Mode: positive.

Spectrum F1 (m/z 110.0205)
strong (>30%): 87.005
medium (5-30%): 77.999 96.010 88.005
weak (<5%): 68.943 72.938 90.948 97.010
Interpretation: Reads as magnesium adduct ion (MgC2H4N3O+). This scan alone may not settle the call. RT = 109 s

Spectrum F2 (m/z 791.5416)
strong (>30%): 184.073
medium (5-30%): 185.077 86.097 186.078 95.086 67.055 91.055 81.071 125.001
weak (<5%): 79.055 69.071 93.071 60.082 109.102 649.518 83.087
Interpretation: No confident formula. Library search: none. RT = 145 s

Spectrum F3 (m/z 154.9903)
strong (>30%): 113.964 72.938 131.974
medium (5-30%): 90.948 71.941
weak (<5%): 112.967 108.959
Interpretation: Likely inorganic or metal-containing ion. RT = 137 s

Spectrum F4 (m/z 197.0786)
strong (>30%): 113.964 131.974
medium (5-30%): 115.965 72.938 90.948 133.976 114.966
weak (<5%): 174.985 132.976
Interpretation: Likely inorganic or metal-containing ion. RT = 114 s

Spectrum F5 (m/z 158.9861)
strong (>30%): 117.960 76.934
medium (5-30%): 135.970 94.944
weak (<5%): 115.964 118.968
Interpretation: Likely inorganic or metal-containing ion. RT = 129 s

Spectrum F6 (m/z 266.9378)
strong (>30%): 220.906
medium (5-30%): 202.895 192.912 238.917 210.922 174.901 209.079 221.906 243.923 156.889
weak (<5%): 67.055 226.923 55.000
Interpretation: Likely inorganic or metal-containing ion. RT = 137 s

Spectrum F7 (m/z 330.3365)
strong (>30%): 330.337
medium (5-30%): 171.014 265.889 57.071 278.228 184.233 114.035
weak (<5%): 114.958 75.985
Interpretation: Best ion formula, uncertain: C20H44NO2+. RT = 149 s

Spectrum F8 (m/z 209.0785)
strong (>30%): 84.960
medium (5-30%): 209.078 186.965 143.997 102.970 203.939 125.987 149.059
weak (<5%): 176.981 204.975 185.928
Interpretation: Likely inorganic or metal-containing ion. This scan alone may not settle the call. RT = 113 s

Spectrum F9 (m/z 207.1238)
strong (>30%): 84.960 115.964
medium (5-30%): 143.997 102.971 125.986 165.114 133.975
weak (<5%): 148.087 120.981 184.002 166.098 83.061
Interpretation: Composition C10H15N4O+; not identified further. This scan alone may not settle the call. Some main peaks are unassigned, so the spectrum may be mixed. RT = 128 s

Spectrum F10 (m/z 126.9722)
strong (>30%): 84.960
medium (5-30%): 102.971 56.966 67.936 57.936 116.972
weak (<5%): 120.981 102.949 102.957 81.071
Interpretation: Likely inorganic or metal-containing ion. RT = 133 s

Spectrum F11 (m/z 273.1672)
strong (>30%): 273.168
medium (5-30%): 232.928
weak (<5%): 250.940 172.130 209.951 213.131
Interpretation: Likely inorganic or metal-containing ion. This scan alone may not settle the call. RT = 121 s

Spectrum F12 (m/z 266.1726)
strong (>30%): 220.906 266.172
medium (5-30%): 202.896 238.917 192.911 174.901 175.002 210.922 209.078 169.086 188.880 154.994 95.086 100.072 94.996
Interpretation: Likely inorganic or metal-containing ion. RT = 133 s

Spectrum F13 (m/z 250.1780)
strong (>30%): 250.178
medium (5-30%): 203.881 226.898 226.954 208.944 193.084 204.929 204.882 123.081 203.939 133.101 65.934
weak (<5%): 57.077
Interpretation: Likely inorganic or metal-containing ion. RT = 136 s

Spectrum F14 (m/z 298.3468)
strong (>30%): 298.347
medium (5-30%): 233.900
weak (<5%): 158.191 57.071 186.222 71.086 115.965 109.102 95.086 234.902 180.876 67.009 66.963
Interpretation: Best ion formula, uncertain: C20H44N+. This spectrum alone may not be enough to confirm it. RT = 150 s

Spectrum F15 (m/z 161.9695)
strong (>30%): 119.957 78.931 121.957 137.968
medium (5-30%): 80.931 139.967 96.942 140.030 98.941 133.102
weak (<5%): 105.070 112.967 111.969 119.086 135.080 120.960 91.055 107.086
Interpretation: Likely inorganic or metal-containing ion. RT = 137 s

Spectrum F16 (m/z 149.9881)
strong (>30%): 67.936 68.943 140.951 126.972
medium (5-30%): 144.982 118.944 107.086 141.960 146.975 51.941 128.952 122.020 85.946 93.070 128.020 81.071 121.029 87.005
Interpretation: Likely inorganic or metal-containing ion. RT = 133 s

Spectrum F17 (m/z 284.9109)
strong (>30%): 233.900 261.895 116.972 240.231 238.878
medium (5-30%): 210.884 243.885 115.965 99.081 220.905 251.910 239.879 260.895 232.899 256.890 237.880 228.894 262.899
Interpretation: Likely inorganic or metal-containing ion. RT = 136 s

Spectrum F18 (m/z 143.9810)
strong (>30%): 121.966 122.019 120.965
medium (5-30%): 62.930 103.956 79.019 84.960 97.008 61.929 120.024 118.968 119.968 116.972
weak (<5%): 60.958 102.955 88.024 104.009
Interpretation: Likely inorganic or metal-containing ion. RT = 136 s

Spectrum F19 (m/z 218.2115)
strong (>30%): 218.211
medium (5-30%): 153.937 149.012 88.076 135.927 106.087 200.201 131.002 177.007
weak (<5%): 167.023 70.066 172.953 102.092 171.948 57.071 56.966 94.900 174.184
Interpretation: Composition C12H28NO2+; not identified further. RT = 125 s

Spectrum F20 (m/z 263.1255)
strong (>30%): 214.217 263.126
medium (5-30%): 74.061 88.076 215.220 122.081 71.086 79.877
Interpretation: Best ion formula, uncertain: C13H20NaO4+. Another ion of the same compound would help confirm this. RT = 131 s

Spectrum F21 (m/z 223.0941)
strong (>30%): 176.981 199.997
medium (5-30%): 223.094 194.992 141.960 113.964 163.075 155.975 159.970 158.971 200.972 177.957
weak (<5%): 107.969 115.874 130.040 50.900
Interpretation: Best ion formula, uncertain: C10H16NaO4+. Some main peaks are unassigned, so the spectrum may be mixed. RT = 115 s

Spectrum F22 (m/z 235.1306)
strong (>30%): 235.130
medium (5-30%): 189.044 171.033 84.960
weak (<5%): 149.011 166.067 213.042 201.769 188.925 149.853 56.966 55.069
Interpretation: Best ion formula, uncertain: C12H20NaO3+. Another ion of the same compound would help confirm this. RT = 132 s

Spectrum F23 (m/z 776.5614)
strong (>30%): 184.074 [C5H15NO4P+] 385.273 [C18H42O6P+]
medium (5-30%): 86.097 [C5H12N+] 67.055 [C5H7+] 81.071 [C6H9+] 91.055 [C7H7+] 79.055 [C6H7+] 93.071 [C7H9+] 392.292 185.078 294.315 131.085 [C10H11+] 119.086 [C9H11+] 188.907 124.105
weak (<5%): 124.046 121.049 [C4H9O4+]
Interpretation: Best ion formula, uncertain: C45H79NO7P+. Likely class: Glycerophospholipids. RT = 148 s

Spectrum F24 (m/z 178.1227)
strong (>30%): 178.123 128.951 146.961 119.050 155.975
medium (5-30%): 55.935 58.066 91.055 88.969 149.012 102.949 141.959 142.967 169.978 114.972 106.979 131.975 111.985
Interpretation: Best ion formula, uncertain: C11H16NO+. Some main peaks are unassigned, so the spectrum may be mixed. RT = 106 s

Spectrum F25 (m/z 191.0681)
strong (>30%): 135.044 [C8H7O2+ loss of CH5NaO] 111.969
medium (5-30%): 58.066 129.979 70.942 68.943 107.050 [C7H7O+ loss of C2H5NaO2] 141.959
weak (<5%): 84.960
Interpretation: Likely formula C9H12O3 ([M+Na]+, ion C9H12NaO3+). Another ion of the same compound would help confirm this. RT = 116 s

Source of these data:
Mass spectrometer: Q Exactive
Run type: blank
Method: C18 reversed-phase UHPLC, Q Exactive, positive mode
Data set: Lab Serum Samples - No Phree Kit 020520
Keywords: mouse, serum
